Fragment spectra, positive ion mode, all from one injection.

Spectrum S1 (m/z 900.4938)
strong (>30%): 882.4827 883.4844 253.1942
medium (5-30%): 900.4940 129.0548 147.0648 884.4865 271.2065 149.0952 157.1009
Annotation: Tentatively CC1CNC2(OC3CC4C5CC=C6CC(OC7OC(CO)C(O)C(OC8OC(CO)C(O)C(O)C8O)C7OC7OC(C)C(O)C(O)C7O)CCC6(C)C5CCC4(C)C3C2C)C(O)C1 or a related isomer (C45H73NO17, [M+H]+). Class: Steroids and steroid derivatives. RT = 2.8 min.
Annotated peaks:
  900.4940 = C45H74NO17+ (precursor)
  882.4827 = C45H72NO16+
  271.2065 = C19H27O+
  253.1942 = C19H25+
  157.1009 = C12H13+
  149.0952 = C10H13O+
  147.0648 = C6H11O4+
  129.0548 = C6H9O3+

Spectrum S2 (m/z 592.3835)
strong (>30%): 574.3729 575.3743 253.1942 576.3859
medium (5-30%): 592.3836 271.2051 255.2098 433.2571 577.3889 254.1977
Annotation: Likely formula C33H53NO8 ([M+H]+, ion C33H54NO8+). RT = 2.8 min.
Annotated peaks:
  592.3836 = C33H54NO8+ (precursor)
  574.3729 = C33H52NO7+
  433.2571 = C25H37O6+
  271.2051 = C19H27O+
  255.2098 = C19H27+
  253.1942 = C19H25+

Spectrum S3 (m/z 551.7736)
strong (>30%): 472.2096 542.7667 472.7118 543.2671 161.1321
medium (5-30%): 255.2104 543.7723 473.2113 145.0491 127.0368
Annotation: Low-mass fragments fit 161.1321 C12H17+. RT = 2.9 min

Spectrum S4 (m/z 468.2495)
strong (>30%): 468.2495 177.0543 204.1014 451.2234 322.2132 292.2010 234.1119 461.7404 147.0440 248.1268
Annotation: Tentatively COc1cc(C=CC(=O)NCCCCN(CCCN)C(=O)C=Cc2ccc(O)cc2)ccc1O or a related isomer (C26H33N3O5, [M+H]+). Class: Cinnamic acids and derivatives. RT = 3.0 min.
Possible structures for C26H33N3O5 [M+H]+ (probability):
  COc1cc(C=CC(=O)NCCCCN(CCCN)C(=O)C=Cc2ccc(O)cc2)ccc1O (0.11)
  COc1cc(C=CC(=O)NCCCCNCCCNC(=O)C=Cc2ccc(O)cc2)ccc1O (0.11)
  COc1cc(C=CC(=O)N(CCCCN)CCCNC(=O)C=Cc2ccc(O)cc2)ccc1O (0.10)
  COc1cc(C=CC(=O)NCCCNCCCCNC(=O)C=Cc2ccc(O)cc2)ccc1O (0.05)
  something else (0.63)
Annotated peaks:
  468.2495 = C26H34N3O5+ (precursor)
  451.2234 = C26H31N2O5+
  322.2132 = C17H28N3O3+
  292.2010 = C16H26N3O2+
  248.1268 = C14H18NO3+
  234.1119 = C13H16NO3+
  204.1014 = C12H14NO2+
  177.0543 = C10H9O3+
  147.0440 = C9H7O2+

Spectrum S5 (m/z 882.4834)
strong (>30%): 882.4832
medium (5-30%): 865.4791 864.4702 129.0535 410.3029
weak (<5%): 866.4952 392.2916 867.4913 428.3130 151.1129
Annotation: Best ion formula, uncertain: C45H72NO16+. RT = 3.1 min.
Possible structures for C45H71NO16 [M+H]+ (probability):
  CC1CCC2C(C)C3C(CC4C5C(=O)C=C6CC(OC7OC(CO)C(O)C(OC8OC(CO)C(O)C(O)C8O)C7OC7OC(C)C(O)C(O)C7O)CCC6(C)C5CCC43C)N2C1 (0.13)
  something else (0.87)
Annotated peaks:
  882.4832 = C45H72NO16+ (precursor)
  864.4702 = C45H70NO15+
  151.1129 = C10H15O+
  129.0535 = C6H9O3+

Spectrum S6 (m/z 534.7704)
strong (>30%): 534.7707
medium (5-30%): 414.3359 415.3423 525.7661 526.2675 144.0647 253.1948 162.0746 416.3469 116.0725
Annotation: Unknown. RT = 3.3 min

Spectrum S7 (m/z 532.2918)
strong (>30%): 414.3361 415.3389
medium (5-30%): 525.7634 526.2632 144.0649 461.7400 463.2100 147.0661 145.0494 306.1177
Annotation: No confident match or formula. RT = 3.3 min

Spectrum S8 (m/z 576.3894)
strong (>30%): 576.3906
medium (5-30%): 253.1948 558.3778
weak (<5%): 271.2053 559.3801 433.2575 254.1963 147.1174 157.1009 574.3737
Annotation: Tentatively 3beta-{O-glucopyranosyloxy}-22alphaN-spirosol-5-ene, CC1CCC2(NC1)OC1CC3C4CC=C5CC(OC6OC(CO)C(O)C(O)C6O)CCC5(C)C4CCC3(C)C1C2C or a related isomer (C33H53NO7, [M+H]+). Class: Steroids and steroid derivatives. RT = 3.4 min.
Possible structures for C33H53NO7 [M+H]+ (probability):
  3beta-{O-glucopyranosyloxy}-22alphaN-spirosol-5-ene, CC1CCC2(NC1)OC1CC3C4CC=C5CC(OC6OC(CO)C(O)C(O)C6O)CCC5(C)C4CCC3(C)C1C2C (0.56)
  something else (0.44)
Annotated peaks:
  576.3906 = C33H54NO7+ (precursor)
  558.3778 = C33H52NO6+
  433.2575 = C25H37O6+
  271.2053 = C19H27O+
  253.1948 = C19H25+
  157.1009 = C12H13+
  147.1174 = C11H15+

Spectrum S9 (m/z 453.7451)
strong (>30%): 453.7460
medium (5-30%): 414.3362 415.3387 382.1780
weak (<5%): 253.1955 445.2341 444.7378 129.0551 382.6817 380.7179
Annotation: No annotation. RT = 3.4 min

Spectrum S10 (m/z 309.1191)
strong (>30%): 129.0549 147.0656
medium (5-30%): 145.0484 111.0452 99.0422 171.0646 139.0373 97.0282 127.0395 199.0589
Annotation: Best ion formula, uncertain: C12H21O9+. RT = 3.4 min.
Possible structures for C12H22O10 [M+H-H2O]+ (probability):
  Neohesperidose, CC1OC(OC2C(O)OC(CO)C(O)C2O)C(O)C(O)C1O (0.20)
  something else (0.80)
Annotated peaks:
  199.0589 = C9H11O5+
  171.0646 = C8H11O4+
  147.0656 = C6H11O4+
  145.0484 = C6H9O4+
  129.0549 = C6H9O3+
  127.0395 = C6H7O3+
  111.0452 = C6H7O2+
  97.0282 = C5H5O2+

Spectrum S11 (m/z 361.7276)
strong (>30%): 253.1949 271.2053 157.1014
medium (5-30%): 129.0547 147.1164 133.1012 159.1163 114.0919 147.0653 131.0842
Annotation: Low-mass fragments fit 157.1014 C12H13+, 147.1164 C11H15+, 133.1012 C10H13+. RT = 3.4 min

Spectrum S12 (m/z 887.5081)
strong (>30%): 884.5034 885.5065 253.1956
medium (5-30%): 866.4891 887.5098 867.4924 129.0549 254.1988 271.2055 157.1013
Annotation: Low-mass fragments fit 157.1013 C12H13+. RT = 3.4 min

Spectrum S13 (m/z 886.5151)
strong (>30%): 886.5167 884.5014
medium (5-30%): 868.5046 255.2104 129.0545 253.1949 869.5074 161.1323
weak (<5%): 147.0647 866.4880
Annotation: Likely formula C45H75NO16 ([M+H]+, ion C45H76NO16+). RT = 3.4 min

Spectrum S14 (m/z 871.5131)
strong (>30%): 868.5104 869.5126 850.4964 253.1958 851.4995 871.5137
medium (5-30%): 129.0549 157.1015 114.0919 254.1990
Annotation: Low-mass fragments fit 157.1015 C12H13+. RT = 3.5 min

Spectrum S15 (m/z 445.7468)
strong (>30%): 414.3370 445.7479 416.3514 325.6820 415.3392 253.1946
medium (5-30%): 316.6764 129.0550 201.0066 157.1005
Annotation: No annotation. RT = 3.5 min

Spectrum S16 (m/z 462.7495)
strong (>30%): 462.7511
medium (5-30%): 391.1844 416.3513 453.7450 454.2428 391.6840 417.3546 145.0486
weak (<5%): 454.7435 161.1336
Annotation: Low-mass fragments fit 161.1336 C12H17+. RT = 3.5 min

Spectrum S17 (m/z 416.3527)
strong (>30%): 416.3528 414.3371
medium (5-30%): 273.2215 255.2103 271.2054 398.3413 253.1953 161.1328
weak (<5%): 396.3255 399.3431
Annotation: Composition C27H46NO2+; not identified further. RT = 3.5 min

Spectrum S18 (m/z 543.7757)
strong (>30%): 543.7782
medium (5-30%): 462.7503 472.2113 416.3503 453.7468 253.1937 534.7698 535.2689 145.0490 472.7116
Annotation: Unknown. RT = 3.5 min

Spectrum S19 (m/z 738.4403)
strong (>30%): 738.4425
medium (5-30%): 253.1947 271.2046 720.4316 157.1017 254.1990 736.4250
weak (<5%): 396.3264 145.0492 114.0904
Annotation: Tentatively CC1CCC2(NC1)OC1CC3C4CC=C5CC(OC6OC(CO)C(O)C(OC7OC(CO)C(O)C(O)C7O)C6O)CCC5(C)C4CCC3(C)C1C2C or a related isomer (C39H63NO12, [M+H]+). RT = 3.6 min.
Possible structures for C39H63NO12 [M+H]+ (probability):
  CC1CCC2(NC1)OC1CC3C4CC=C5CC(OC6OC(CO)C(O)C(OC7OC(CO)C(O)C(O)C7O)C6O)CCC5(C)C4CCC3(C)C1C2C (0.21)
  CC1CCC2(NC1)OC1CC3C4CC=C5CC(OC6OC(CO)C(OC7OC(CO)C(O)C(O)C7O)C(O)C6O)CCC5(C)C4CCC3(C)C1C2C (in silico) (0.07)
  something else (0.72)
Annotated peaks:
  738.4425 = C39H64NO12+ (precursor)
  720.4316 = C39H62NO11+
  396.3264 = C27H42NO+
  271.2046 = C19H27O+
  253.1947 = C19H25+
  157.1017 = C12H13+
  145.0492 = C6H9O4+
  114.0904 = C6H12NO+

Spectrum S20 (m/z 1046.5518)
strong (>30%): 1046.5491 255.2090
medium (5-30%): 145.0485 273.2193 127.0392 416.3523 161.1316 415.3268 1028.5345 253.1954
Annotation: Best ion formula, uncertain: C51H84NO21+. Class: Steroids and steroid derivatives. RT = 3.6 min.
Annotated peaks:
  1046.5491 = C51H84NO21+ (precursor)
  1028.5345 = C51H82NO20+
  416.3523 = C27H46NO2+
  273.2193 = C19H29O+
  255.2090 = C19H27+
  253.1954 = C19H25+
  161.1316 = C12H17+
  145.0485 = C6H9O4+
  127.0392 = C6H7O3+

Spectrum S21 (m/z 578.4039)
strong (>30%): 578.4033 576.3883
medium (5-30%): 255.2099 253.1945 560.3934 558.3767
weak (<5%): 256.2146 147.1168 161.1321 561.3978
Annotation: Composition C33H56NO7+; not identified further. RT = 3.6 min

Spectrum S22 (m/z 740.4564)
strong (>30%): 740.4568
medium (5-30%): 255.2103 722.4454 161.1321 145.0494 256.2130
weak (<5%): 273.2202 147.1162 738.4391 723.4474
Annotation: Likely formula C39H65NO12 ([M+H]+, ion C39H66NO12+). Class: Steroids and steroid derivatives. RT = 3.6 min.
Possible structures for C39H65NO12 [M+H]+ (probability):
  gamma-Tomatine, CC1CCC2(NC1)OC1CC3C4CCC5CC(OC6OC(CO)C(OC7OC(CO)C(O)C(O)C7O)C(O)C6O)CCC5(C)C4CCC3(C)C1C2C (0.30)
  CC1CCC2(NC1)OC1CC3C4CCC5CC(OC6OC(CO)C(O)C(O)C6OC6OC(CO)C(O)C(O)C6O)CCC5(C)C4CCC3(C)C1C2C (in silico) (0.04)
  something else (0.66)
Annotated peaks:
  740.4568 = C39H66NO12+ (precursor)
  722.4454 = C39H64NO11+
  273.2202 = C19H29O+
  255.2103 = C19H27+
  161.1321 = C12H17+
  147.1162 = C11H15+
  145.0494 = C6H9O4+

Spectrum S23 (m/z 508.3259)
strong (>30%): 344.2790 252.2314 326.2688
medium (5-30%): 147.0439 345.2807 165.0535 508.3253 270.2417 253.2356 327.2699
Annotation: Best ion formula, uncertain: C28H46NO7+. RT = 4.1 min.
Annotated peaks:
  508.3253 = C28H46NO7+ (precursor)
  344.2790 = C19H38NO4+
  326.2688 = C19H36NO3+
  270.2417 = C16H32NO2+
  252.2314 = C16H30NO+
  165.0535 = C9H9O3+
  147.0439 = C9H7O2+

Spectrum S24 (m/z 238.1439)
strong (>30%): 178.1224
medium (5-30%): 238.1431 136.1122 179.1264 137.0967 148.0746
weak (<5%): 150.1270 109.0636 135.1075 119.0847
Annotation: Likely formula C13H19NO3 ([M+H]+, ion C13H20NO3+). RT = 4.3 min.
Annotated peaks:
  238.1431 = C13H20NO3+ (precursor)
  178.1224 = C11H16NO+
  150.1270 = C10H16N+
  148.0746 = C9H10NO+
  137.0967 = C9H13O+
  136.1122 = C9H14N+

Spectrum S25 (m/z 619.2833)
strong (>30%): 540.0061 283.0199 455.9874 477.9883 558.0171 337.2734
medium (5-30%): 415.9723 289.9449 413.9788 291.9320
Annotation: Best ion formula, uncertain: C27H49NaO12P+. Some main peaks are unassigned, so the spectrum may be mixed. RT = 5.3 min

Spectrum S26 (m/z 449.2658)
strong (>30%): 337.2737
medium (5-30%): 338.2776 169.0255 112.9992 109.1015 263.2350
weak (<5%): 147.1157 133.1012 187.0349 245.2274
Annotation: Tentatively CCCCCC=CCC=CCCCCCCCC(=O)OCC(O)COP(=O)(O)OC or a related isomer (C22H41O7P, [M+H]+). Class: Glycerophospholipids. RT = 6.2 min.
Possible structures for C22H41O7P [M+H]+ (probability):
  CCCCCC=CCC=CCCCCCCCC(=O)OCC(O)COP(=O)(O)OC (0.60)
  CCCCCC=CCC=CCCCCCCCC(=O)OC(CO)COP(=O)(O)OC (in silico) (0.04)
  something else (0.36)
Annotated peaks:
  337.2737 = C21H37O3+
  263.2350 = C18H31O+
  169.0255 = C4H10O5P+
  147.1157 = C11H15+
  133.1012 = C10H13+
  112.9992 = CH6O4P+
  109.1015 = C8H13+

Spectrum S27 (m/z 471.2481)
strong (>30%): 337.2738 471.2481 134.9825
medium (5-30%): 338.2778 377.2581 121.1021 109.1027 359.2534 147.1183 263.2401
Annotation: Tentatively CCCCCC=CCC=CCCCCCCCC(=O)OCC(O)COP(=O)(O)OC or a related isomer (C22H41O7P, [M+Na]+). Class: Glycerophospholipids. RT = 6.2 min.
Possible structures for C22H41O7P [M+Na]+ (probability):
  CCCCCC=CCC=CCCCCCCCC(=O)OCC(O)COP(=O)(O)OC (0.56)
  CCCCCC=CCC=CCCCCCCCC(=O)OC(CO)COP(=O)(O)OC (in silico) (0.06)
  something else (0.38)
Annotated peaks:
  471.2481 = C22H41NaO7P+ (precursor)
  359.2534 = C21H36NaO3+
  134.9825 = CH5NaO4P+
  121.1021 = C9H13+

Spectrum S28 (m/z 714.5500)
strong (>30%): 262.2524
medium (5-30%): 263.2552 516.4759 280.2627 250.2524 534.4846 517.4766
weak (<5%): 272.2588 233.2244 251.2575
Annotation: A weak lead: HexCer 34:2;O3, C40H75NO9, [M+H]+. RT = 8.7 min.
Annotated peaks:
  534.4846 = C34H64NO3+
  516.4759 = C34H62NO2+
  280.2627 = C18H34NO+
  262.2524 = C18H32N+
  250.2524 = C17H32N+

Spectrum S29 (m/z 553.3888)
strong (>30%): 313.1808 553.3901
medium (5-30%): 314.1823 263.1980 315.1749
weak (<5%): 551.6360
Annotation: Likely formula C30H58O5S ([M+Na]+, ion C30H58NaO5S+). RT = 9.3 min.
Possible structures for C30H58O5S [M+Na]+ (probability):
  Didodecyl 3,3'-sulphinylbispropionate, CCCCCCCCCCCCOC(=O)CC[S+]([O-])CCC(=O)OCCCCCCCCCCCC (0.37)
  something else (0.63)
Annotated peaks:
  553.3901 = C30H58NaO5S+ (precursor)
  263.1980 = C15H28NaO2+

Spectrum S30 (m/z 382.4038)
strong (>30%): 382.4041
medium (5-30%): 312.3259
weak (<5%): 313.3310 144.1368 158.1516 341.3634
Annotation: [M+H]+ of C25H51NO; probably amylamine-C20:0, CCCCCCCCCCCCCCCCCCCC(=O)NCCCCC or a near isomer. Class: Fatty Acyls. RT = 9.4 min.
Possible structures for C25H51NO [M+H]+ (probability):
  amylamine-C20:0, CCCCCCCCCCCCCCCCCCCC(=O)NCCCCC (0.23)
  CCCCCCCCCCCCCCCCCCCC(=O)NCC(C)CC (in silico) (0.05)
  CCCCCCCCCCCCCCCCCCCC(=O)NCCC(C)C (in silico) (0.03)
  something else (0.69)
Annotated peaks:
  382.4041 = C25H52NO+ (precursor)
  312.3259 = C20H42NO+

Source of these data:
Organism: Solanum umbelliferum
Acquired on: maXis
Preparation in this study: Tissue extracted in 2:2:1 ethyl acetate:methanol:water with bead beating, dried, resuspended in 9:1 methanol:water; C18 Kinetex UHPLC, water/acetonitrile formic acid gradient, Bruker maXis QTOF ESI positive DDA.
Method: maXis QTOF, C18, positive mode
Material: flower
Dataset: 3D Nightshade MaXis
